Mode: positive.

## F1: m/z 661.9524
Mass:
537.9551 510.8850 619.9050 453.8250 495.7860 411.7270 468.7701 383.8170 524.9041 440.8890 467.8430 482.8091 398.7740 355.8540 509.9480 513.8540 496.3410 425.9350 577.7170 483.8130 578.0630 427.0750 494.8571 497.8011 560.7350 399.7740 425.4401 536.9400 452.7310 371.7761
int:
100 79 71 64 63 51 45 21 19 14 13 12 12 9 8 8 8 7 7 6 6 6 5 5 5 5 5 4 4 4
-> Likely inorganic or metal-containing ion. Estimated probability 0.65. Eluted at 51.7 min.

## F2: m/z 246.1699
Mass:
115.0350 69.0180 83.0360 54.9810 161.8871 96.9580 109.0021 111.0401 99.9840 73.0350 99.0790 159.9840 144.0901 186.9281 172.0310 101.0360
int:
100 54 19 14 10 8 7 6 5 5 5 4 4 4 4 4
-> Ion formula probably C12H24NO4+. Much of the strong signal is not assigned to this ion. Eluted at 51.7 min.

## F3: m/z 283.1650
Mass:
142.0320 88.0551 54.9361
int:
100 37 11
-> Ion formula probably C14H23N2O4+. This scan alone may not settle the call. Much of the strong signal is not assigned to this ion. Eluted at 51.7 min.

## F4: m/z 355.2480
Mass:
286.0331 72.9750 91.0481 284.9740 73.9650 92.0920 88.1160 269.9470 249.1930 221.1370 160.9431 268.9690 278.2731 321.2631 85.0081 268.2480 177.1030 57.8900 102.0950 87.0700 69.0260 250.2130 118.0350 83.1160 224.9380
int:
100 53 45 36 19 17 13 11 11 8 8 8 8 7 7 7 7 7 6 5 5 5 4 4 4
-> Likely siloxane background ion. This scan alone may not settle the call. Estimated probability 0.93. Eluted at 51.7 min.

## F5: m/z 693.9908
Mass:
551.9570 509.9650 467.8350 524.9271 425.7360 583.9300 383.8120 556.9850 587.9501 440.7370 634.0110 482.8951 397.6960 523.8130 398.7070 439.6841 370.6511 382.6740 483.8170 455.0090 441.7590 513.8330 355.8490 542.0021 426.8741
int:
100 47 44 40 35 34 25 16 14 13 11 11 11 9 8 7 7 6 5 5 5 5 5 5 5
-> Likely inorganic or metal-containing ion. Estimated probability 0.65. Eluted at 51.7 min.

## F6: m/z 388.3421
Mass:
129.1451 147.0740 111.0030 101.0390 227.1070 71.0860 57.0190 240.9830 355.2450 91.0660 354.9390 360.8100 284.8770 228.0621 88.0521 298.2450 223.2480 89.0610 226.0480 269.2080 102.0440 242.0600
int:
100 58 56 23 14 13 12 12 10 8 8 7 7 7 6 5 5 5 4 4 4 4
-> Ion formula probably C22H46NO4+. Much of the strong signal is not assigned to this ion. Eluted at 51.7 min.

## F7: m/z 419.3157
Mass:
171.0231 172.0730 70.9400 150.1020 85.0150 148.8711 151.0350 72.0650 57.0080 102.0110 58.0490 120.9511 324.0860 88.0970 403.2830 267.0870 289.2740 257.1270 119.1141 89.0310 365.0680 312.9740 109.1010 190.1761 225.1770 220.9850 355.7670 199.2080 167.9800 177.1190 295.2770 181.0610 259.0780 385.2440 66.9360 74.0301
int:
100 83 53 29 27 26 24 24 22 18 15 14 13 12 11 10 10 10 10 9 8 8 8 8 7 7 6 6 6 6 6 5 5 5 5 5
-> Ion formula probably C26H43O4+. Much of the strong signal is not assigned to this ion. Eluted at 51.7 min.

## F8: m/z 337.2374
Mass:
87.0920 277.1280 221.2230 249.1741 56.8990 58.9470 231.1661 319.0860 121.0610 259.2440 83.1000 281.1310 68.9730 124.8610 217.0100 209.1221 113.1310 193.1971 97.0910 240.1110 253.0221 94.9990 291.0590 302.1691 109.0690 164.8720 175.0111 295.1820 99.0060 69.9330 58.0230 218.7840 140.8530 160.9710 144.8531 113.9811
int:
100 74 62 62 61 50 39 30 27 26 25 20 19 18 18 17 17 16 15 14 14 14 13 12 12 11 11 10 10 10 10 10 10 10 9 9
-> Ion formula probably C20H33O4+. Much of the strong signal is not assigned to this ion. Eluted at 51.7 min.

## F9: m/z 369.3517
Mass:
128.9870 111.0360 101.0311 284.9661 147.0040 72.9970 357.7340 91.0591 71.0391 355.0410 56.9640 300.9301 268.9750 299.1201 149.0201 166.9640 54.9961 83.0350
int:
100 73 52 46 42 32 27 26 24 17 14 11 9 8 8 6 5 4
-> Ion formula probably C27H45+. May be an in-source fragment. Much of the strong signal is not assigned to this ion. Eluted at 51.7 min.

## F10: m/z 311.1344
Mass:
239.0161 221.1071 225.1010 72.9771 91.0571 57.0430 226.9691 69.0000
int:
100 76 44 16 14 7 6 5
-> Likely siloxane background ion. This scan alone may not settle the call. Estimated probability 0.93. Eluted at 51.7 min.

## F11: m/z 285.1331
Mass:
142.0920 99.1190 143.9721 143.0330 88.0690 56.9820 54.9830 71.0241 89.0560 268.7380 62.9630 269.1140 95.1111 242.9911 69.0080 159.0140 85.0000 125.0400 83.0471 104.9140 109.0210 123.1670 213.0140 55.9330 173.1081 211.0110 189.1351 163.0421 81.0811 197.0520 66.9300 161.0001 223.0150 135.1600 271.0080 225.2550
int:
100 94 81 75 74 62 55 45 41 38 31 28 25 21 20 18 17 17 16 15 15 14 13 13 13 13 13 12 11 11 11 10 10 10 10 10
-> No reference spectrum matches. No confident formula. Eluted at 51.7 min.

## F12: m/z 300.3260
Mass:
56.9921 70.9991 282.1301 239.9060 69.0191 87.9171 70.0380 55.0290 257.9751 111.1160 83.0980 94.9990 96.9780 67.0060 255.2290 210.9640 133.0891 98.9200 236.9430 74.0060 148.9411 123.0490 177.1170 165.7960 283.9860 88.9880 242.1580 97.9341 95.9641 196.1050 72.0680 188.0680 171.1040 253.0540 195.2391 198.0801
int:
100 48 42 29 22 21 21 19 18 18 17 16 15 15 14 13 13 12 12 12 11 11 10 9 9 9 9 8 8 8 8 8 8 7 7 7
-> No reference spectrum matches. No confident formula. Eluted at 51.7 min.

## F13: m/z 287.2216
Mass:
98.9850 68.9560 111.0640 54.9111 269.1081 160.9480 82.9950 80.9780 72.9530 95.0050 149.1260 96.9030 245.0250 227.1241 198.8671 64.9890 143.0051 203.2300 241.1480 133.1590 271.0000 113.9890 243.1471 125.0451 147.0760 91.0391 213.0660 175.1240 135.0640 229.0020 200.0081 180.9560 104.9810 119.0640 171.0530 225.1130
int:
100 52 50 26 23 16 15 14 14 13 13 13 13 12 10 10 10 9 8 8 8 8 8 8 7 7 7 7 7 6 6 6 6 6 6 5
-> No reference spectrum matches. No confident formula. Eluted at 51.7 min.

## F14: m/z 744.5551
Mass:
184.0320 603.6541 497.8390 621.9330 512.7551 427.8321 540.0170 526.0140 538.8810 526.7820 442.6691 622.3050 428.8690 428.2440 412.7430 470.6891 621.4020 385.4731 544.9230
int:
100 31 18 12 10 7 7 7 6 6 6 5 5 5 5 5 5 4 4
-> Ion formula probably C41H79NO8P+. This scan alone may not settle the call. Eluted at 51.7 min.

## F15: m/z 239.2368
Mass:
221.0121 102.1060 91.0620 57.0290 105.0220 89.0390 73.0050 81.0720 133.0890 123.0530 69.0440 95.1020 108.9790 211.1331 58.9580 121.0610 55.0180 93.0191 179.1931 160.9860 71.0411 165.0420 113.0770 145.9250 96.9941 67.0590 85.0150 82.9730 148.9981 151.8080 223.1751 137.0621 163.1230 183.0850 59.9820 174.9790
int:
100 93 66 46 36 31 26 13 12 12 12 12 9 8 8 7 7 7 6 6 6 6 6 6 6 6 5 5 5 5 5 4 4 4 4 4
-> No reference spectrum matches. No confident formula. Eluted at 51.7 min.

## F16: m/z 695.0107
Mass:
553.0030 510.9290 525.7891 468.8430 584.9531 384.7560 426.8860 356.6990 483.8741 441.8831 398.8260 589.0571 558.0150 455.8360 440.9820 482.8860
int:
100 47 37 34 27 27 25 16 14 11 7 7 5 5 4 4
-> Likely inorganic or metal-containing ion. Estimated probability 0.65. Eluted at 51.7 min.

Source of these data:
Organism or sample type: Homo sapiens
Mass spectrometer: Orbitrap Eclipse
Study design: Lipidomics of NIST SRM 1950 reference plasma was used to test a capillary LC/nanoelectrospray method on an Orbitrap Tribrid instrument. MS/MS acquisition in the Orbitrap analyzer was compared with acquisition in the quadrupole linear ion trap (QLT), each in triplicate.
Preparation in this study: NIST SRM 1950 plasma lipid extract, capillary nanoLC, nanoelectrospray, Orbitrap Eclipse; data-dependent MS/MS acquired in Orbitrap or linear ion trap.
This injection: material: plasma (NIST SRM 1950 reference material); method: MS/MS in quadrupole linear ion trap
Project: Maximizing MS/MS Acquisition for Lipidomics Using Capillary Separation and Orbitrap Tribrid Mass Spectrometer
